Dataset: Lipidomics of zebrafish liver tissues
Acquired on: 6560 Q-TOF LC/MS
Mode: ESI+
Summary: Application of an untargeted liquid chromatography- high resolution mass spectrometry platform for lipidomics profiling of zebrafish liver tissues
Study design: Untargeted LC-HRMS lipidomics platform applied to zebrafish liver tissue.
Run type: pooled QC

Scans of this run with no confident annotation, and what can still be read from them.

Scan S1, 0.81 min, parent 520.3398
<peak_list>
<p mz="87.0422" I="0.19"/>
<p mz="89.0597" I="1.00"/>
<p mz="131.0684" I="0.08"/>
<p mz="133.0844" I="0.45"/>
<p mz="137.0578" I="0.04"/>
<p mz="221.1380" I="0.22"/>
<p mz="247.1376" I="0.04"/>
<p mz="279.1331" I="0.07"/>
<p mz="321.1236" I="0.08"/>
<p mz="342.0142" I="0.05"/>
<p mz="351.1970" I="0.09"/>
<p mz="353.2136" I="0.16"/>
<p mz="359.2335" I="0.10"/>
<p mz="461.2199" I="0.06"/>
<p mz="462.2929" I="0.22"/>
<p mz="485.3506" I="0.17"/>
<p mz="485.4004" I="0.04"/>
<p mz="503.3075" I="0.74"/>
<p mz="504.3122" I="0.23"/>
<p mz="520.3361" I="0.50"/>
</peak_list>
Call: [M+NH4]+ of C22H46O12, probably undecaethylene glycol, OCCOCCOCCOCCOCCOCCOCCOCCOCCOCCOCCO. Likely class: Organooxygen compounds. A better scan would help confirm this.
Assigned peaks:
- 89.0597: C4H9O2+ from *CCOCCO
- 221.1380: C10H21O5+ from *CCOCCOCCOCCOCCO
- 503.3075: C22H47O12+
- 520.3361: C22H50NO12+ (precursor)
Possible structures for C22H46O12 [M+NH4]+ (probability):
- undecaethylene glycol, OCCOCCOCCOCCOCCOCCOCCOCCOCCOCCOCCO 0.90
- something else 0.10

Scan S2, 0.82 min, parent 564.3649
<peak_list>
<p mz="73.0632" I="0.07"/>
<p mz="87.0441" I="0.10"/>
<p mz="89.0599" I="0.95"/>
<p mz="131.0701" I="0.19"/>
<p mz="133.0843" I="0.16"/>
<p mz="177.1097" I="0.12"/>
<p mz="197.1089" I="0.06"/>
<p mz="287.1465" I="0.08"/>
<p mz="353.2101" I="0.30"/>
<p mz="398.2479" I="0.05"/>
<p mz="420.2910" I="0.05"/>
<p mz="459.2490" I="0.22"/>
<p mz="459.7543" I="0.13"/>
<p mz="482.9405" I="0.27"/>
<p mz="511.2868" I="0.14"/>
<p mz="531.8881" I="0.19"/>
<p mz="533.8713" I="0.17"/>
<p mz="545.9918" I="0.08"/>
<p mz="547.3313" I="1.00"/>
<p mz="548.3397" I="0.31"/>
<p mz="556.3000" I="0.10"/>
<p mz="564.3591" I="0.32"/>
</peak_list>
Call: [M+NH4]+ of C24H50O13, probably dodecaethylene glycol, OCCOCCOCCOCCOCCOCCOCCOCCOCCOCCOCCOCCO.
Assigned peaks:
- 87.0441: C4H7O2+
- 89.0599: C4H9O2+ from *CCOCCO
- 131.0701: C6H11O3+
- 547.3313: C24H51O13+
- 564.3591: C24H54NO13+ (precursor)
Possible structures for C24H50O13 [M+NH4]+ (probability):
- dodecaethylene glycol, OCCOCCOCCOCCOCCOCCOCCOCCOCCOCCOCCOCCO 0.78
- something else 0.22

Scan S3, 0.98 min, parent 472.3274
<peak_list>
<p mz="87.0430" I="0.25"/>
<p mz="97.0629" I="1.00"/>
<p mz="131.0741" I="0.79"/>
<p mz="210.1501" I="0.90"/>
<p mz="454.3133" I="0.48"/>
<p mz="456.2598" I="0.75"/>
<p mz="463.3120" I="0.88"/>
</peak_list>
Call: Neutral losses: H2O to 454.3133. Small ions: 87.0430 C4H7O2+.

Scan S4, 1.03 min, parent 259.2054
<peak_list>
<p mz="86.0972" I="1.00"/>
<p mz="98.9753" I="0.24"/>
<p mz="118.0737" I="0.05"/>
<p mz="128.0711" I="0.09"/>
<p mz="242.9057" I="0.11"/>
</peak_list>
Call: Unknown.

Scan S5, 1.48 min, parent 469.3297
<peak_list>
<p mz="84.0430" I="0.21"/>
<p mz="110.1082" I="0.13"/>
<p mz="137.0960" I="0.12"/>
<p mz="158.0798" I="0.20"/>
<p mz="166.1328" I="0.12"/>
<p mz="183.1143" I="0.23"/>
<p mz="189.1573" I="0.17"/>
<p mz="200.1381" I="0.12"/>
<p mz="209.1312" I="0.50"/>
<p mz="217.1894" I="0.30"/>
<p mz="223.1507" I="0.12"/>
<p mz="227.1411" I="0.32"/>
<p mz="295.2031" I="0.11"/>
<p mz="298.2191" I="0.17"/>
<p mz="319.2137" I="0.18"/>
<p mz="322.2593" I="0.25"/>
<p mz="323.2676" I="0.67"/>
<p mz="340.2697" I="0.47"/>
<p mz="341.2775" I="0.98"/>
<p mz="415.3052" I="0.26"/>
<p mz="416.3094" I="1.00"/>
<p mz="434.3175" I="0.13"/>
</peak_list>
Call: Neutral losses: C6H10O4 to 323.2676.

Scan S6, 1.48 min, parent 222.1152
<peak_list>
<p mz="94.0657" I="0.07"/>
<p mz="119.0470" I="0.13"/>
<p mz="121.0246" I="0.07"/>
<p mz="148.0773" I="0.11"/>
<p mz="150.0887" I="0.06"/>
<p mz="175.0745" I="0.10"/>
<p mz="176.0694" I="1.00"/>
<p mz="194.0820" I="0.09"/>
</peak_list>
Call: C12H16NO3+; most likely C12H15NO3 as [M+H]+. No structure assigned.
Assigned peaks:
- 94.0657: C6H8N+
- 175.0745: C11H11O2+
- 176.0694: C10H10NO2+
- 194.0820: C10H12NO3+

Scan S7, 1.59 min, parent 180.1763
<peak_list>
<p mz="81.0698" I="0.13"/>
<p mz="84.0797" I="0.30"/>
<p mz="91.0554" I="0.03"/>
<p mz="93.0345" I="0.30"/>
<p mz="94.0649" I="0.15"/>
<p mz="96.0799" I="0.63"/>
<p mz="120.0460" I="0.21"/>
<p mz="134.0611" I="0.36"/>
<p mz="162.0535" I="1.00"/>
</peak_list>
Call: C12H22N+; most likely C12H21N as [M+H]+. No structure assigned. Some main peaks are unassigned, so the spectrum may be mixed.

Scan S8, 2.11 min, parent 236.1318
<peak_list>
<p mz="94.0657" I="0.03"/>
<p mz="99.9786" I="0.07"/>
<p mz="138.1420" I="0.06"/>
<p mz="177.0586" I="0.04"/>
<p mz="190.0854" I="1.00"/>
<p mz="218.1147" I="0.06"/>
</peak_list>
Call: C13H18NO3+; most likely C13H17NO3 as [M+H]+. No structure assigned. A better scan would help confirm this.
Assigned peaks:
- 190.0854: C11H12NO2+
